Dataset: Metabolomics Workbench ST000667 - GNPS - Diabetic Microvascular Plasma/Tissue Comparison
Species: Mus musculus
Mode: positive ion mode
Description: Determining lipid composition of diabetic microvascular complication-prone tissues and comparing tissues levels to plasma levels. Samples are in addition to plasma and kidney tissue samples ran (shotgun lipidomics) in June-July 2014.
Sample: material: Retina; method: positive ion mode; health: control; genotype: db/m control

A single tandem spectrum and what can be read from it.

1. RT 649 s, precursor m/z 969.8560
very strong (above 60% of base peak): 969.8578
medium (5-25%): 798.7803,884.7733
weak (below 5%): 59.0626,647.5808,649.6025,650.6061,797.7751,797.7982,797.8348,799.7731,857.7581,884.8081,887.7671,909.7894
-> Ion formula probably C61H113N2O6+. This ion alone may not settle the call.
Peaks: 969.8578 C61H113N2O6+ precursor | 909.7894 C59H105O6+ loss of C2H8N2 | 884.8081 C57H106NO5+ loss of C4H7NO | 884.7733 C56H102NO6+ loss of C5H11N | 857.7581 C55H101O6+ | 799.7731 C50H103O6+ | 797.7982 C51H105O5+ | 650.6061 C41H80NO4+ | 649.6025 C44H77N2O+
